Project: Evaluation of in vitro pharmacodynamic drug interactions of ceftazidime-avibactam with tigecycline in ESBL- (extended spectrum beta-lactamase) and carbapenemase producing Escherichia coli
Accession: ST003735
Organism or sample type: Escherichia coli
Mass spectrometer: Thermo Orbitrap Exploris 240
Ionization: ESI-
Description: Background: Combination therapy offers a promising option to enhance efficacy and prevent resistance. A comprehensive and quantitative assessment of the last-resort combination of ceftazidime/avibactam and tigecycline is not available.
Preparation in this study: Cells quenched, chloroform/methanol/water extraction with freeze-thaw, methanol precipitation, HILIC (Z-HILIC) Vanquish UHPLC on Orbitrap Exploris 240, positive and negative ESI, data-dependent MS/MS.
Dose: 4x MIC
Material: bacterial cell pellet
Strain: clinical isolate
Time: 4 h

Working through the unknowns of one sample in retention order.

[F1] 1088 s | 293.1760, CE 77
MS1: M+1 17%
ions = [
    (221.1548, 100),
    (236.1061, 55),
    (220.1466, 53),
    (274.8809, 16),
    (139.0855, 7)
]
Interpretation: Candidate ion formulas, none certain: C17H25O4- (79% of fragment height).

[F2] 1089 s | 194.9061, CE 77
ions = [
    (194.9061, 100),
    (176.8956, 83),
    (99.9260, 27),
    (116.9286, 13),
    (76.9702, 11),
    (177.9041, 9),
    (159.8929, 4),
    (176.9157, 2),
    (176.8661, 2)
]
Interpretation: Likely inorganic or metal-containing ion.

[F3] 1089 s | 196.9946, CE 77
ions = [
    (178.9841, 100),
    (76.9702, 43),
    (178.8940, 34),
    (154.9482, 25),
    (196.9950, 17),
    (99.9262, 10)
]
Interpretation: Likely inorganic or metal-containing ion.

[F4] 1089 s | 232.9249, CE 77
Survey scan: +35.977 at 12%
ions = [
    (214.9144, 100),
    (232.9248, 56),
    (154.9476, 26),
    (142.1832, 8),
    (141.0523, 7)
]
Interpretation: Likely inorganic or metal-containing ion.

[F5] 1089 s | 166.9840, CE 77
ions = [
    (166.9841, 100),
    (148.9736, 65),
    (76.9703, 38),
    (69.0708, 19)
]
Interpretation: Best ion formula, uncertain: C4H7O3S2-. This scan alone may not settle the call.
Structure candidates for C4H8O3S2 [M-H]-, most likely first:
2,3-bis(sulfanyl)oxolane-2,4-diol, OC1COC(O)(S)C1S (0.05)
CSS(=O)(=O)C=CCO (in silico) (0.04)
2-hydroxy-2-(2-sulfanylethylsulfanyl)acetic acid, O=C(O)C(O)SCCS (0.03)
none of these (0.88)
Peak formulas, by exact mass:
166.9841: precursor
148.9736: C4H5O2S2-
76.9703: CHO2S-

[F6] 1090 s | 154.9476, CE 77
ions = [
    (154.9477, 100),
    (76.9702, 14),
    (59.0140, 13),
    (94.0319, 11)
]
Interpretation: Best ion formula, uncertain: C2H3O4S2-. This scan alone may not settle the call. The spectrum may be mixed.
Peak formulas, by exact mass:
154.9477: precursor
76.9702: CHO2S-
59.0140: C2H3O2-

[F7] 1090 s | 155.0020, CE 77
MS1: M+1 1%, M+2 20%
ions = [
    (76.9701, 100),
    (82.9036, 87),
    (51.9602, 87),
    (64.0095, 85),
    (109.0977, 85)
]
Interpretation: Best ion formula, uncertain: C3H7O5S-.

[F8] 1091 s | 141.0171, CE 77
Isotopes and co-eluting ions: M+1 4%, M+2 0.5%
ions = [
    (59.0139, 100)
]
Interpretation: Best ion formula, uncertain: C4H6NaO4-. This ion alone may not settle the call.
Peak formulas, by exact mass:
59.0139: C2H3O2-

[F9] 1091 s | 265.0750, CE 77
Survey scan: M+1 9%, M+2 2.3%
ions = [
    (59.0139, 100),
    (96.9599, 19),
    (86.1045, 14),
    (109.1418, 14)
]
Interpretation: Best ion formula, uncertain: C10H17O6S-.
Peak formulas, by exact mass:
96.9599: HO4S-
59.0139: C2H3O2-

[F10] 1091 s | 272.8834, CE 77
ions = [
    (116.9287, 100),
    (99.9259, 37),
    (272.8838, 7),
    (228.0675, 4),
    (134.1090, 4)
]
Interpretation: Likely inorganic or metal-containing ion.

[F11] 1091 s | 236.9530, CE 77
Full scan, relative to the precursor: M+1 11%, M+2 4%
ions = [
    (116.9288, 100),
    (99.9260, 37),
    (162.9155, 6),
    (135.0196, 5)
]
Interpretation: Likely metal adduct ion.

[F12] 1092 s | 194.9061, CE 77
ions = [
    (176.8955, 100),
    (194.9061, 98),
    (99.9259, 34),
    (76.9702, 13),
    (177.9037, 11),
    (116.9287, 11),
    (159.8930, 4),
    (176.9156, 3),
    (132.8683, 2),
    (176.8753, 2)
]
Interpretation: Likely inorganic or metal-containing ion.

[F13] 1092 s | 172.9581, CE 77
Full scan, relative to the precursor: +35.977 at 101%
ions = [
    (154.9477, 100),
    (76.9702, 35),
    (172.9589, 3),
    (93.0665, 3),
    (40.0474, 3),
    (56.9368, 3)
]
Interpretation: Best ion formula, uncertain: C2H5O5S2-. This scan alone may not settle the call.
Peak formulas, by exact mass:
172.9589: precursor
154.9477: C2H3O4S2-
76.9702: CHO2S-

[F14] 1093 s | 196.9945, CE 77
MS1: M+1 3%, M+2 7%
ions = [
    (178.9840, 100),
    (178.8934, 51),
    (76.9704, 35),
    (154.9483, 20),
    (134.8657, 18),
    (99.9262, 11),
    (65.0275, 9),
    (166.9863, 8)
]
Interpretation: Likely inorganic or metal-containing ion.

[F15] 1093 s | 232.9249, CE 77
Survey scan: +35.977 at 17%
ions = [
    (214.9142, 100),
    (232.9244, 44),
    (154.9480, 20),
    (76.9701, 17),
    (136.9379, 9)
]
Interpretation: Likely inorganic or metal-containing ion.

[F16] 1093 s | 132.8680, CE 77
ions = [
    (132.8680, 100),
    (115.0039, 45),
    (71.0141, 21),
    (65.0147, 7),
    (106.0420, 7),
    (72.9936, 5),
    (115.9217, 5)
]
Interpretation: No confident match or formula. The spectrum may be mixed.
